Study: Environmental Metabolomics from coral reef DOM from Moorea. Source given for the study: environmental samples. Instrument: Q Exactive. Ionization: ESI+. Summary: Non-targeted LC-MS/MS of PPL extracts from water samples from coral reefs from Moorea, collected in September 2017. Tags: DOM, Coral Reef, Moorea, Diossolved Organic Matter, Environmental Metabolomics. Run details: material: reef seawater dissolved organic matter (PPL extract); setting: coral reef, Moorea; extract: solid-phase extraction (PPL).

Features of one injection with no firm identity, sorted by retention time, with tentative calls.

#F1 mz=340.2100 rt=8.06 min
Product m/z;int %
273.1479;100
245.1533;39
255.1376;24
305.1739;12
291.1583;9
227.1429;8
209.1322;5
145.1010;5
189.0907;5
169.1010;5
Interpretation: Losses from the precursor: H2O + NH3 to 305.1739. Fragments with one fitting formula: 145.1010 C11H13+. No formula scored well. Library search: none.

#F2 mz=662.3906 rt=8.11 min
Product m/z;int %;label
273.1486;100;C17H21O3+
323.1854;35;C18H27O5+
305.1746;33;C18H25O4+
245.1537;26;C16H21O2+
291.1590;19;C17H23O4+
255.1381;16;C17H19O2+
227.1433;4;
209.1325;2;
229.1588;2;
211.1484;2;
Interpretation: Ion formula probably C36H56NO10+. Estimated probability 0.55.

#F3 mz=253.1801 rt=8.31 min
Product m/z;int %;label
175.1120;100;C12H15O+
133.1013;100;C10H13+
107.0856;99;C8H11+
161.0963;88;
193.1226;76;C12H17O2+
147.1171;69;C11H15+
203.1069;69;
175.1483;69;C13H19+
119.0856;67;C9H11+
221.1535;60;C14H21O2+
Interpretation: C15H25O3+; most likely C15H24O3 as [M+H]+. No structure assigned. Estimated probability 0.70.

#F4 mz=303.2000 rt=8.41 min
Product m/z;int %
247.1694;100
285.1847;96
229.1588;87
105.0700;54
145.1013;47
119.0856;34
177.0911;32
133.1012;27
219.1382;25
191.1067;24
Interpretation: Reads as calcium adduct ion (CaC18H31O+). Estimated probability 0.53.

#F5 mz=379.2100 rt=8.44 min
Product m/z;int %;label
283.1692;100;C19H23O2+
293.1535;85;C20H21O2+
265.1588;57;C19H21O+
301.1797;56;C19H25O3+
311.1640;40;C20H23O3+
379.2121;23;C21H31O6+ precursor
237.1640;22;C18H21+
95.0856;18;C7H11+
343.1520;17;
247.1494;17;C19H19+
Interpretation: C21H31O6+; most likely C21H30O6 as [M+H]+. No structure assigned. Estimated probability 0.87.

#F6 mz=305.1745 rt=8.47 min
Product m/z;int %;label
129.0184;100;C5H5O4+
185.0812;34;C9H13O4+
273.1487;20;C17H21O3+
305.1746;13;C18H25O4+ precursor
227.1434;12;C16H19O+
255.1383;12;C17H19O2+
157.0134;10;
209.1330;9;C16H17+
147.0290;7;
287.1643;7;C18H23O3+
Interpretation: Ion formula probably C18H25O4+. This scan alone may not settle the call. Estimated probability 0.87.

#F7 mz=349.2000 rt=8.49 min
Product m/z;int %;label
101.0598;100;C5H9O2+
102.0631;42;
285.1846;37;C19H25O2+
313.1795;35;C20H25O3+
145.1013;18;C11H13+
171.1170;17;C13H15+
267.1744;17;C19H23O+
143.0857;16;C11H11+
331.1899;15;C20H27O4+
349.1996;15;C20H29O5+ precursor
Interpretation: C20H29O5+; most likely C20H28O5 as [M+H]+. No structure assigned. Estimated probability 0.81.

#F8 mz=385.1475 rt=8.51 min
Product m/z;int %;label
385.1479;100;C16H26NaO9+ precursor
285.0944;46;C11H18NaO7+
101.0598;8;C5H9O2+
93.0701;6;C7H9+
121.0649;6;C8H9O+
107.0857;6;C8H11+
105.0700;5;C8H9+
119.0856;5;C9H11+
81.0701;5;C6H9+
145.1014;5;C11H13+
Interpretation: Ion formula probably C16H26NaO9+. The call may need more than this one scan. Estimated probability 0.54.

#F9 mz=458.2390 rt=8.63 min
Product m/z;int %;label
391.1735;100;
373.1646;73;C21H25O6+
133.1015;73;C10H13+
313.1437;70;C19H21O4+
295.1320;62;
345.1703;54;C20H25O5+
267.1387;50;
341.1383;41;C20H21O5+
107.0854;39;C8H11+
109.1015;36;C8H13+
Interpretation: C22H36NO9+; most likely C22H32O9 as [M+NH4]+. No structure assigned. Estimated probability 0.96.

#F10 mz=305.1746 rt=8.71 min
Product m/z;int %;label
129.0183;100;C5H5O4+
185.0810;37;C9H13O4+
305.1740;14;C18H25O4+ precursor
273.1482;11;C17H21O3+
227.1433;10;C16H19O+
255.1379;8;C17H19O2+
157.0133;8;
145.1012;8;C11H13+
119.0856;8;C9H11+
159.1170;8;C12H15+
Interpretation: The ion is C18H25O4+. This scan alone may not settle the call. Estimated probability 0.93.

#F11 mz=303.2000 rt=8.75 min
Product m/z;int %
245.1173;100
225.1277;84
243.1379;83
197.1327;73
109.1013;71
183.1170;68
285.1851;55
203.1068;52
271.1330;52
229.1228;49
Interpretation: Fragments with one fitting formula: 109.1013 C8H13+. No formula scored well. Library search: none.

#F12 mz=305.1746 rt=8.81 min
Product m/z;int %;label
129.0183;100;C5H5O4+
185.0811;37;C9H13O4+
227.1433;24;C16H19O+
273.1486;18;C17H21O3+
209.1327;17;C16H17+
255.1381;17;C17H19O2+
305.1740;16;C18H25O4+ precursor
213.1275;13;C15H17O+
145.1012;13;C11H13+
143.0856;12;C11H11+
Interpretation: Ion formula probably C18H25O4+. This scan alone may not settle the call. Estimated probability 0.75.

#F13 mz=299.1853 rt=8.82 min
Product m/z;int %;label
189.1276;100;C13H17O+
179.1069;73;C11H15O2+
217.1227;72;C14H17O2+
207.1381;66;C13H19O2+
235.1329;63;C14H19O3+
133.1013;52;C10H13+
161.0963;34;C11H13O+
161.1326;31;C12H17+
119.0857;28;C9H11+
193.1224;28;C12H17O2+
Interpretation: C16H27O5+; most likely C16H26O5 as [M+H]+. No structure assigned. Estimated probability 0.85.

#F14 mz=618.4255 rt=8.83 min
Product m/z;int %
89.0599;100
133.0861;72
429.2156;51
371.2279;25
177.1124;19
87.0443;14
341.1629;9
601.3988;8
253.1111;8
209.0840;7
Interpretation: Fragments with one fitting formula: 133.0861 C6H13O3+, 89.0599 C4H9O2+, 87.0443 C4H7O2+. No formula scored well. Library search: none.

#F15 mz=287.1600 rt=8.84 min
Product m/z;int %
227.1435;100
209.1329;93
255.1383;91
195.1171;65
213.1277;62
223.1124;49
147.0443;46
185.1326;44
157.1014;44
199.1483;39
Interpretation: No formula scored well. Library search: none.

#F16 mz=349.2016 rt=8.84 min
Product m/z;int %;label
211.1120;100;
225.1277;66;
285.1489;34;C18H21O3+
183.1171;26;C14H15+
253.1224;25;C17H17O2+
157.0862;25;C8H13O3+
115.0755;24;C6H11O2+
197.1327;20;C15H17+
159.0807;18;C11H11O+
85.0650;14;C5H9O+
Interpretation: Ion formula probably C20H29O5+. Estimated probability 0.84.

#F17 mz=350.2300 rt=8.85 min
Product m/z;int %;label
212.1154;100;
226.1311;64;
333.2055;55;
286.1518;45;
211.1118;40;
315.1956;39;
254.1260;33;
109.1013;29;C8H13+
145.1013;29;C11H13+
95.0856;27;C7H11+
Interpretation: The ion is C18H33NNaO4+. Another ion of the same compound would help confirm this. Estimated probability 0.92.

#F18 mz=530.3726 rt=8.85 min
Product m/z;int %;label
89.0599;100;C4H9O2+
133.0861;74;C6H13O3+
283.1752;61;C12H27O7+
341.1635;59;
177.1124;20;C8H17O4+
253.1105;15;C10H21O5S+
85.1014;9;C6H13+
513.3461;8;C25H53O8S+
87.0442;7;C4H7O2+
121.0320;6;C4H9O2S+
Interpretation: Ion formula probably C25H56NO8S+. Estimated probability 0.55.

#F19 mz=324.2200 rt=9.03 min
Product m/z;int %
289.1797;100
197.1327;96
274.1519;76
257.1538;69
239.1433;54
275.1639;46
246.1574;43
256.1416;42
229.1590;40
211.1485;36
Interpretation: No formula scored well. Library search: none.

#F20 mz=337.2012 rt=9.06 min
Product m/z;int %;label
245.1538;100;C16H21O2+
227.1433;94;C16H19O+
287.1646;83;C18H23O3+
305.1750;65;C18H25O4+
233.1539;65;C15H21O2+
199.1484;62;C15H19+
145.1013;60;C11H13+
209.1330;56;C16H17+
185.1327;54;C14H17+
255.1382;51;C17H19O2+
Interpretation: C19H29O5+; most likely C19H28O5 as [M+H]+. No structure assigned. Estimated probability 0.83.

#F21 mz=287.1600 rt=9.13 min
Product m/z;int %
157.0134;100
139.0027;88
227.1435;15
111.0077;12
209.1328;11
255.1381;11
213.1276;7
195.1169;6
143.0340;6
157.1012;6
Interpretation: Fragments with one fitting formula: 157.0134 C6H5O5+, 143.0340 C6H7O4+, 111.0077 C5H3O3+. No formula scored well. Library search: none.

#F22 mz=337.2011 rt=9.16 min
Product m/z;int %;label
227.1432;100;C16H19O+
245.1536;92;C16H21O2+
255.1379;85;C17H19O2+
233.1537;70;C15H21O2+
287.1638;43;C18H23O3+
209.1327;41;C16H17+
213.1274;36;
277.1796;36;C17H25O3+
273.1484;33;C17H21O3+
199.1482;31;C15H19+
Interpretation: C19H29O5+; most likely C19H28O5 as [M+H]+. No structure assigned. Estimated probability 0.84.

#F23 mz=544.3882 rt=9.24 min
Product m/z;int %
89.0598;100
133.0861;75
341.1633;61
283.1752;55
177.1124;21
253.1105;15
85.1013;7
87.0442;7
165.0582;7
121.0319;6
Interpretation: Fragments with one fitting formula: 133.0861 C6H13O3+, 89.0598 C4H9O2+, 87.0442 C4H7O2+, 85.1013 C6H13+. No formula scored well. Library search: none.

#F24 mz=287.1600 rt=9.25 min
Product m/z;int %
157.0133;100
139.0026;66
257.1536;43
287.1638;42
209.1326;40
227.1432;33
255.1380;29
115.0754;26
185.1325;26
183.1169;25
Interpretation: Fragments with one fitting formula: 157.0133 C6H5O5+, 115.0754 C6H11O2+. No formula scored well. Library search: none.

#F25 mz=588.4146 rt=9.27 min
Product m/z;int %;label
89.0599;100;C4H9O2+
133.0861;77;C6H13O3+
385.1897;60;
327.2015;35;C14H31O8+
177.1124;20;C8H17O4+
297.1365;12;C12H25O6S+
87.0442;11;C4H7O2+
253.1106;7;C10H21O5S+
209.0843;7;C8H17O4S+
341.1635;5;
Interpretation: Ion formula probably C28H62NO9S+. Estimated probability 0.64.

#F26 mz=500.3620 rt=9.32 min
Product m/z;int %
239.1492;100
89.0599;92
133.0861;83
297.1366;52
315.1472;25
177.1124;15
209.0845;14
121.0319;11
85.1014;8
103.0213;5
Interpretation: Fragments with one fitting formula: 133.0861 C6H13O3+, 89.0599 C4H9O2+, 85.1014 C6H13+. No formula scored well. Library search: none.

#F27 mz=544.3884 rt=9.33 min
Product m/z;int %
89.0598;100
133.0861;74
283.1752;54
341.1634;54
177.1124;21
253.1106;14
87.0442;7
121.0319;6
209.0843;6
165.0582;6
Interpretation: Fragments with one fitting formula: 133.0861 C6H13O3+, 89.0598 C4H9O2+, 87.0442 C4H7O2+. No formula scored well. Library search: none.

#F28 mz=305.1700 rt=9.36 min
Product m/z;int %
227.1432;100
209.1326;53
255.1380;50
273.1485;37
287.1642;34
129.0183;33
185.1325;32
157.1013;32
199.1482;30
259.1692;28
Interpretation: Fragments with one fitting formula: 157.1013 C12H13+. No formula scored well. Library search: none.

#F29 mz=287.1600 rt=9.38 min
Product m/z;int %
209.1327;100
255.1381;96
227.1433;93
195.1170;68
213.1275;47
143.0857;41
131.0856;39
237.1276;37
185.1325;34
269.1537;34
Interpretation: Fragments with one fitting formula: 131.0856 C10H11+. No formula scored well. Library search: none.

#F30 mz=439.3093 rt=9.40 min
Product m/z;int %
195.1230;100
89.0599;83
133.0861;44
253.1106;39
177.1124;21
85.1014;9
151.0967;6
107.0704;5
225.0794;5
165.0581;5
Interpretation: Fragments with one fitting formula: 151.0967 C6H15O4+, 133.0861 C6H13O3+, 107.0704 C4H11O3+, 89.0599 C4H9O2+, 85.1014 C6H13+. Candidate ion formulas, none certain: C22H47O6S+, score 0.48. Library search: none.

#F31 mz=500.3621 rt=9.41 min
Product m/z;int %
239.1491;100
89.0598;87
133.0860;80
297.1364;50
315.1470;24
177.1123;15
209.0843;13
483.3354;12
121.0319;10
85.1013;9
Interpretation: Losses from the precursor: NH3 to 483.3354. Fragments with one fitting formula: 133.0860 C6H13O3+, 89.0598 C4H9O2+, 85.1013 C6H13+. No formula scored well. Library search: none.

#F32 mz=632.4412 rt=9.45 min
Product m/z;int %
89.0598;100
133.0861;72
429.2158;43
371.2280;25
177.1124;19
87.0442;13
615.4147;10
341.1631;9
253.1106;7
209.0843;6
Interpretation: Fragments with one fitting formula: 133.0861 C6H13O3+, 89.0598 C4H9O2+, 87.0442 C4H7O2+. No formula scored well. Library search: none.

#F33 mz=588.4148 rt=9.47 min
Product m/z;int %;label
89.0599;100;C4H9O2+
133.0861;77;C6H13O3+
385.1896;50;
327.2015;37;C14H31O8+
177.1124;21;C8H17O4+
571.3879;13;C28H59O9S+
87.0442;10;C4H7O2+
297.1364;10;C12H25O6S+
209.0844;7;C8H17O4S+
253.1106;6;C10H21O5S+
Interpretation: Ion formula probably C28H62NO9S+. Estimated probability 0.64.

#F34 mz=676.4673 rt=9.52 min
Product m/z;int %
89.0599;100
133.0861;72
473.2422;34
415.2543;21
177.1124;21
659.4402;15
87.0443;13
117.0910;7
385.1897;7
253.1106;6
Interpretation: Losses from the precursor: NH3 to 659.4402. Fragments with one fitting formula: 133.0861 C6H13O3+, 117.0910 C6H13O2+, 89.0599 C4H9O2+, 87.0443 C4H7O2+. No formula scored well. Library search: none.
